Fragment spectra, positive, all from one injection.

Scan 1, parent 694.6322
{"peak_list": {"81.0708": 1, "83.0868": 4, "87.0448": 2, "89.0608": 3, "95.0868": 4, "97.1024": 3, "101.0606": 1, "109.1024": 3, "115.0763": 3, "117.0923": 5, "133.0871": 3, "309.2783": [38, "C20H37O2+"], "310.2815": 10, "311.2433": 3, "311.2606": 4, "311.2938": [100, "C20H39O2+"], "312.2968": 13, "694.6326": [21, "C43H84NO5+ (precursor)"]}}
Result: Tentative composition C43H84NO5+. Estimated probability 0.59. Observed at 460 s.
Possible structures for C43H84NO5 [M]+ (probability): CCCCCCCCC=CCCCCCCCC(=O)OCC[N+](C)(CCO)CCOC(=O)CCCCCCCCCCCCCCCCC: 48%; not listed: 52%

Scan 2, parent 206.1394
{"peak_list": {"83.0608": [22, "C4H7N2+ loss of C6H9N3"], "95.0608": [35, "C5H7N2+ loss of C5H9N3"], "97.0763": [37, "C5H9N2+ loss of C5H7N3"], "109.0764": [29, "C6H9N2+ loss of C4H7N3"], "110.0716": [42, "C5H8N3+ loss of C5H8N2"], "111.0796": 21, "111.0918": [20, "C6H11N2+ loss of C4H5N3"], "112.0873": [46, "C5H10N3+ loss of C5H6N2"], "113.9637": 22, "115.9643": 44, "122.0713": [34, "C6H8N3+ loss of C4H8N2"], "123.0917": [32, "C7H11N2+ loss of C3H5N3"], "124.0870": [50, "C6H10N3+ loss of C4H6N2"], "134.0710": [43, "C7H8N3+ loss of C3H8N2"], "136.0883": 22, "137.0821": [100, "C6H9N4+ loss of C4H7N"], "148.0867": [52, "C8H10N3+ loss of C2H6N2"], "149.0838": 21, "150.1041": 23, "161.0819": [82, "C8H9N4+ loss of C2H7N"], "163.0975": [45, "C8H11N4+ loss of C2H5N"], "164.0951": 48, "164.1201": 34, "165.0788": 26, "165.1133": [62, "C8H13N4+ loss of C2H3N"], "179.0926": 48, "189.1132": [34, "C10H13N4+ loss of NH3"], "206.1400": [86, "C10H16N5+ (precursor)"]}}
Result: Tentative composition C10H16N5+. Estimated probability 0.68. Observed at 455 s.

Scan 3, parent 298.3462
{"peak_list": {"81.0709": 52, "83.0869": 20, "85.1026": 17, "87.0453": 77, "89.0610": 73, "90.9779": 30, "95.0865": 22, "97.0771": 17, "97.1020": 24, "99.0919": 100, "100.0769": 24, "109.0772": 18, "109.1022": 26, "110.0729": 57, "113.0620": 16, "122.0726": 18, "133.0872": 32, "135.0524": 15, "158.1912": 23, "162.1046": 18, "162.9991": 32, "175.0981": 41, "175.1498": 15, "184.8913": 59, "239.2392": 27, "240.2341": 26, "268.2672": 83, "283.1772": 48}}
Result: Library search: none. Formula: undetermined. Observed at 451 s.

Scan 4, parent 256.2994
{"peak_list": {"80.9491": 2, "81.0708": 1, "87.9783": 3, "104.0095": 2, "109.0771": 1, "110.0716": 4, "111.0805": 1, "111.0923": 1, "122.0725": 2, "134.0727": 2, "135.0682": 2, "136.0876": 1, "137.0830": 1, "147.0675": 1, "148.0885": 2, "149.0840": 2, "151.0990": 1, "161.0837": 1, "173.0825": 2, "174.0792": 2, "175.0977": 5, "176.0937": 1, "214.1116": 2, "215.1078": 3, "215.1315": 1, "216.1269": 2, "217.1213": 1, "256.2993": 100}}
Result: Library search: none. Formula: undetermined. Observed at 457 s.

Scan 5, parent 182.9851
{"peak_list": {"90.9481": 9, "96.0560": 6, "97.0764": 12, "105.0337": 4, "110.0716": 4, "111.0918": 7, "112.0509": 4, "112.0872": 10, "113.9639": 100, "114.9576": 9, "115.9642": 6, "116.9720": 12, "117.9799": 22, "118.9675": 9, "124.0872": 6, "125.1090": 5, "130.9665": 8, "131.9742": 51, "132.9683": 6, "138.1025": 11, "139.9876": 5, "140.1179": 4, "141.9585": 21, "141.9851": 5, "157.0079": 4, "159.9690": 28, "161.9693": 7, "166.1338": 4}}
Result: Likely inorganic or metal-containing ion. Estimated probability 0.80. Observed at 443 s.

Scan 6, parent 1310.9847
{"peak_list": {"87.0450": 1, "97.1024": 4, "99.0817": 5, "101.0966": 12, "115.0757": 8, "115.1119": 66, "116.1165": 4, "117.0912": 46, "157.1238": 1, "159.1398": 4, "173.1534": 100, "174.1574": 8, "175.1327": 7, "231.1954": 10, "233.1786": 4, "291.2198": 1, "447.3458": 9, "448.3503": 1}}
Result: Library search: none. Formula: undetermined. Fragments with one fitting formula: 117.0912 C6H13O2+, 115.1119 C7H15O+, 115.0757 C6H11O2+, 101.0966 C6H13O+. Observed at 417 s.

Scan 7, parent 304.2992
{"peak_list": {"80.0506": 1, "81.0708": 1, "83.0614": 1, "89.0610": 1, "90.9780": 2, "91.0546": [39, "C7H7+"], "92.0579": 4, "97.0769": 1, "107.0859": 1, "110.0727": 1, "111.0929": 1, "112.0878": 1, "136.1130": [2, "C9H14N+ loss of C12H24"], "151.0993": 1, "201.1665": 1, "212.2369": [21, "C14H30N+ loss of C7H8"], "213.2436": 4, "259.2455": 1, "265.1100": 1, "269.2319": 1, "287.2056": 1, "287.2404": 2, "304.2992": [100, "C21H38N+ (precursor)"]}}
Result: Composition C21H38N+; not identified further. This scan alone may not settle the call. Estimated probability 0.98. Observed at 459 s.

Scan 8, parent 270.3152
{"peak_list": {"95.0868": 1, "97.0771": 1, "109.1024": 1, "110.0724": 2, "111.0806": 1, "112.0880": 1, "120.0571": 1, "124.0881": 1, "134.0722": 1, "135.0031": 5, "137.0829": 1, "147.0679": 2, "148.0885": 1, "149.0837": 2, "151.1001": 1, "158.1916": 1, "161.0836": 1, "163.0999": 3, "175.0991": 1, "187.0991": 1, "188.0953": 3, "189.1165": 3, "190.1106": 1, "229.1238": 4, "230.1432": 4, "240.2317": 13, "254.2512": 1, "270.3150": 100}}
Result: Tentative composition C18H40N+. This scan alone may not settle the call. Observed at 457 s.

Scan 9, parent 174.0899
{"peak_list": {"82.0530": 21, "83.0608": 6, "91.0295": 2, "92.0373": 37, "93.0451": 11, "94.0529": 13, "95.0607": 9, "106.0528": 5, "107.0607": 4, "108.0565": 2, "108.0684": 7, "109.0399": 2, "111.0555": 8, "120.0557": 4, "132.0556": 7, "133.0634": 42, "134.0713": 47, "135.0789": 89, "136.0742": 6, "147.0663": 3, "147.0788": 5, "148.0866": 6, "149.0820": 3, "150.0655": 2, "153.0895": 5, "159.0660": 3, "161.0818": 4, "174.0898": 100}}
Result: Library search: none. Formula: undetermined. Fragments with one fitting formula: 134.0713 C7H8N3+, 132.0556 C7H6N3+, 95.0607 C5H7N2+. Observed at 452 s.

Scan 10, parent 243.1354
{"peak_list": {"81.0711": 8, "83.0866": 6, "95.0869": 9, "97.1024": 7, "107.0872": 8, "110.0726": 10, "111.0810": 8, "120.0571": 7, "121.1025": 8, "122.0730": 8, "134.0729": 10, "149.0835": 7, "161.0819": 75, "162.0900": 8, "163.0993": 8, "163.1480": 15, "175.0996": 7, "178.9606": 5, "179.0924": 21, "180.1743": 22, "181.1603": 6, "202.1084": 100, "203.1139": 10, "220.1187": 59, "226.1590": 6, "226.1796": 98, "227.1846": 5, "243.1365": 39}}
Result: Composition C12H15N6+; not identified further. This ion alone may not settle the call. Observed at 418 s.

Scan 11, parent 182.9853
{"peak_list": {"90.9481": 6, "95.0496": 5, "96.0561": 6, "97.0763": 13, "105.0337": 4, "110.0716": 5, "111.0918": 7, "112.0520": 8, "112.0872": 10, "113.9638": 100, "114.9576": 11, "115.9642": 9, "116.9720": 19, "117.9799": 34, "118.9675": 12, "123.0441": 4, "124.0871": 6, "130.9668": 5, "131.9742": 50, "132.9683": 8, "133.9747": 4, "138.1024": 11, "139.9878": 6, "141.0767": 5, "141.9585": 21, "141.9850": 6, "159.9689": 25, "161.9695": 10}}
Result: Likely inorganic or metal-containing ion. Estimated probability 0.80. Observed at 418 s.

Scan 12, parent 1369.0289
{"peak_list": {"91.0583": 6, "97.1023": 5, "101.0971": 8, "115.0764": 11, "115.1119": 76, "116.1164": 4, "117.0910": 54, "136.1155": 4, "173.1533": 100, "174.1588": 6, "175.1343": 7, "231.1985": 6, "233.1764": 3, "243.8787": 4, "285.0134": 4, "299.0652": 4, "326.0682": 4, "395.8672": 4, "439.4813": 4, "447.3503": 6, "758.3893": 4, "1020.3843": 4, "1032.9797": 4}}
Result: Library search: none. Formula: undetermined. Fragments with one fitting formula: 117.0910 C6H13O2+, 115.1119 C7H15O+. Observed at 439 s.

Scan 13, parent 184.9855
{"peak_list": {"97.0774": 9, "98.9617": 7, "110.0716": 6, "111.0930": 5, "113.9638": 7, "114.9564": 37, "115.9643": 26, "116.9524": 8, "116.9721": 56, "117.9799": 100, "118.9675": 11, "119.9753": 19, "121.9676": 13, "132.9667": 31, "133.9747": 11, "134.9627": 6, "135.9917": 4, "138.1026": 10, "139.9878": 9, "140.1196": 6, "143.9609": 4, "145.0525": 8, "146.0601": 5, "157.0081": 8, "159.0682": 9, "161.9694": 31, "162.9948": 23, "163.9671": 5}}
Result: Likely inorganic or metal-containing ion. Estimated probability 0.80. Observed at 432 s.

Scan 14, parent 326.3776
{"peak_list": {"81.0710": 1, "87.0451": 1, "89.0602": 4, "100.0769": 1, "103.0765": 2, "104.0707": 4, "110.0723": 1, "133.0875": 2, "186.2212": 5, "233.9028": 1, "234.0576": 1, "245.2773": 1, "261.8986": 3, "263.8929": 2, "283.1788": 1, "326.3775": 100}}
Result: Tentative composition C22H48N+. Observed at 434 s.

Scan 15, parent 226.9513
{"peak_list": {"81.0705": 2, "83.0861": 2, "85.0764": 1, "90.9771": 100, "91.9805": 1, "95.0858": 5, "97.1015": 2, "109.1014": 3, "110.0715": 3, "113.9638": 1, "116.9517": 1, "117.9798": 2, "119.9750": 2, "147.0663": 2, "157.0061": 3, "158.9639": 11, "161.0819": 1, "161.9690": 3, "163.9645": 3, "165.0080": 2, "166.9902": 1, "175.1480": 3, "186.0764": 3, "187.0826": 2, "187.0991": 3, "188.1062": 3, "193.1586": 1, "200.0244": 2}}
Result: Reads as salt cluster ion (C3HO4F3Na3+). Estimated probability 0.97. Observed at 452 s.

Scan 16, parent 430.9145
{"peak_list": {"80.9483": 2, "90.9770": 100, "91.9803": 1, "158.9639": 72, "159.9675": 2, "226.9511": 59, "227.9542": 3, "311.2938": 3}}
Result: Reads as salt cluster ion (C6H6O12Na7+). Estimated probability 0.84. Observed at 464 s.

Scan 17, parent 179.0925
{"peak_list": {"81.0452": [6, "C4H5N2+ loss of C4H6N2O"], "83.0609": [4, "C4H7N2+ loss of C4H4N2O"], "95.0608": [24, "C5H7N2+ loss of C3H4N2O"], "96.0559": [7, "C4H6N3+ loss of C4H5NO"], "97.0764": [10, "C5H9N2+ loss of C3H2N2O"], "109.0762": [6, "C6H9N2+ loss of C2H2N2O"], "110.0716": [16, "C5H8N3+ loss of C3H3NO"], "111.0918": [8, "C6H11N2+ loss of C2N2O"], "111.9684": 4, "112.0872": [12, "C5H10N3+ loss of C3HNO"], "116.9720": 11, "119.0492": 6, "120.0558": [7, "C6H6N3+ loss of C2H5NO"], "121.0761": [5, "C7H9N2+ loss of CH2N2O"], "122.0714": [10, "C6H8N3+ loss of C2H3NO"], "136.0868": [19, "C7H10N3+ loss of HNCO"], "137.0820": [100, "C6H9N4+ loss of C2H2O"], "137.1057": 7, "138.0863": 7, "138.1022": 22, "139.0613": [13, "C5H7N4O+ loss of C3H4"], "139.0976": 11, "139.9878": 4, "155.9744": 4, "161.0817": [7, "C8H9N4+ loss of H2O"], "162.1021": 10, "163.0976": 5, "179.0927": [23, "C8H11N4O+ (precursor)"]}}
Result: Ion C8H11N4O+, likely [M+H]+ of C8H10N4O; structure open. Estimated probability 0.83. Observed at 443 s.

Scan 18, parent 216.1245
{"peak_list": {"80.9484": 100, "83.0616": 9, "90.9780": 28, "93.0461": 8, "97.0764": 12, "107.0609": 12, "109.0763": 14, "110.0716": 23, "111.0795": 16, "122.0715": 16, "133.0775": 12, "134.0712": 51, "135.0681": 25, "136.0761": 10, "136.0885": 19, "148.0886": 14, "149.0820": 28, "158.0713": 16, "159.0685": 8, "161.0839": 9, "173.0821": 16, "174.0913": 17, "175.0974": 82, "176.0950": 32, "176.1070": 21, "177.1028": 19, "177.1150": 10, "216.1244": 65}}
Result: Composition C11H14N5+; not identified further. This ion alone may not settle the call. Observed at 458 s.

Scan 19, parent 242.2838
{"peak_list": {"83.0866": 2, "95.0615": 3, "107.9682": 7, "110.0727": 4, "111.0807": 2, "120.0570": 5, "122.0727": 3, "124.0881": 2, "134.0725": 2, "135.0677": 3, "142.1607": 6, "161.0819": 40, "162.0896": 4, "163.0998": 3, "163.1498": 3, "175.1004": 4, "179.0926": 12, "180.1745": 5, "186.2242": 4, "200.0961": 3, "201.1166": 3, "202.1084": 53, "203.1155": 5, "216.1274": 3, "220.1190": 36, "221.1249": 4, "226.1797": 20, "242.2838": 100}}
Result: Tentative composition C16H36N+. Much of the strong signal is not assigned to this ion. Observed at 438 s.

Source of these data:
Listed for the study as a whole: Homo sapiens, environmental samples
Instrument: Orbitrap (Q-Exactive)
Preparation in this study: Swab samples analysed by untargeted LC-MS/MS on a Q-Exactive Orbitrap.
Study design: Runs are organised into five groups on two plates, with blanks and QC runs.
Material: swab
